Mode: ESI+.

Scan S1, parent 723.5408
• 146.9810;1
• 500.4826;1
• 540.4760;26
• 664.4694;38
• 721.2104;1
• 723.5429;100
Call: Tentatively the lipid SM 34:2;O2 (C39H77N2O6P, [M+Na]+). Retention time: 5.5 min.
Assigned peaks: m/z 664.4694 C36H68NNaO6P+ (C3H9N lost); m/z 723.5429 precursor

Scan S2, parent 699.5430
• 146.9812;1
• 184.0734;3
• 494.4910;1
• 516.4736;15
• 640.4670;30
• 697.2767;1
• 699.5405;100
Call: Ion C37H77N2NaO6P+, likely [M+Na]+ of C37H77N2O6P; structure open. Retention time: 5.5 min.
Assigned peaks: m/z 494.4910 C32H64NO2+; m/z 640.4670 C34H68NNaO6P+ (C3H9N lost); m/z 699.5405 precursor

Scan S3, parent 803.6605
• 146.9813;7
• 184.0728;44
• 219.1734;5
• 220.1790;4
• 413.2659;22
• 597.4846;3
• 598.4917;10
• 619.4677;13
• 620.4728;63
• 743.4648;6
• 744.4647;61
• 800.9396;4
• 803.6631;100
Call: Ion formula probably C45H92N2O7P+. This scan alone may not settle the call. Retention time: 5.5 min.
Assigned peaks: m/z 184.0728 C5H15NO4P+; m/z 219.1734 C15H23O+; m/z 598.4917 C35H69NO4P+; m/z 619.4677 C34H68O7P+; m/z 803.6631 precursor

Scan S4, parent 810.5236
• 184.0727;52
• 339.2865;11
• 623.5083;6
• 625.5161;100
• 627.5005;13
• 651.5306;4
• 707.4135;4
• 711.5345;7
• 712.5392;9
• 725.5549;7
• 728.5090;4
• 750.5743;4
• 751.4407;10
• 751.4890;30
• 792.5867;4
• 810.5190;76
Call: The ion is C44H77NO10P+. Retention time: 5.6 min.
Assigned peaks: m/z 184.0727 C5H15NO4P+; m/z 339.2865 C21H39O3+; m/z 751.4890 C42H72O9P+ (C2H5NO lost); m/z 810.5190 precursor

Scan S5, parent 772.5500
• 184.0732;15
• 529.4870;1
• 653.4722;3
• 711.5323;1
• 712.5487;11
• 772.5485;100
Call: Likely the lipid PC 34:3;O (C42H78NO9P, [M+H]+). This ion alone may not settle the call. Retention time: 5.6 min.
Assigned peaks: m/z 184.0732 C5H15NO4P+; m/z 711.5323 C41H76O7P+ (CH3NO2 lost); m/z 772.5485 precursor

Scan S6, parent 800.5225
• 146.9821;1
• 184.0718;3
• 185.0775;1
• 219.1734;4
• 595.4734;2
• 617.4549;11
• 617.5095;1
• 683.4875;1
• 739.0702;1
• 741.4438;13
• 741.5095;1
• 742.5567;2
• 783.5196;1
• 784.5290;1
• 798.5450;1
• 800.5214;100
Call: Tentatively the lipid PC 36:6 (C44H76NO8P, [M+Na]+). Retention time: 5.6 min.
Assigned peaks: m/z 146.9821 C2H5NaO4P+; m/z 219.1734 C15H23O+; m/z 741.4438 C41H67NaO8P+ (C3H9N lost); m/z 800.5214 precursor

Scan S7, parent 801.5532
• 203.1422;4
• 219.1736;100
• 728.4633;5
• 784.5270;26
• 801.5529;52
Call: Tentatively Irganox 3114, CC(C)(C)c1cc(Cn2c(=O)n(Cc3cc(C(C)(C)C)c(O)c(C(C)(C)C)c3)c(=O)n(Cc3cc(C(C)(C)C)c(O)c(C(C)(C)C)c3)c2=O)cc(C(C)(C)C)c1O (C48H69N3O6, [M+NH4]+). Likely class: Benzene and substituted derivatives. Retention time: 5.6 min.
Assigned peaks: m/z 203.1422 C14H19O+; m/z 219.1736 C15H23O+; m/z 728.4633 C44H62N3O6+ (C4H11N lost); m/z 784.5270 C48H70N3O6+ (NH3 lost); m/z 801.5529 precursor
Ranked candidates for C48H69N3O6 [M+NH4]+: Irganox 3114, CC(C)(C)c1cc(Cn2c(=O)n(Cc3cc(C(C)(C)C)c(O)c(C(C)(C)C)c3)c(=O)n(Cc3cc(C(C)(C)C)c(O)c(C(C)(C)C)c3)c2=O)cc(C(C)(C)C)c1O (0.66); other (0.34)

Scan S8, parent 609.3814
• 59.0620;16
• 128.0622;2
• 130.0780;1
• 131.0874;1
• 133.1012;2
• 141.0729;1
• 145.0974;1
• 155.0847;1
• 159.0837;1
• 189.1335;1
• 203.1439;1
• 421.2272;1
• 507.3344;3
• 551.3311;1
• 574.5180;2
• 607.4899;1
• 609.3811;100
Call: Ion formula probably C36H54N2O4P+. This ion alone may not settle the call. Retention time: 5.7 min.

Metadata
Organism or sample type: Homo sapiens
Preparation in this study: Serum lipid extraction.
Method: LC-QTOF positive mode
Clinical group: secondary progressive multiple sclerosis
Material: serum
Study: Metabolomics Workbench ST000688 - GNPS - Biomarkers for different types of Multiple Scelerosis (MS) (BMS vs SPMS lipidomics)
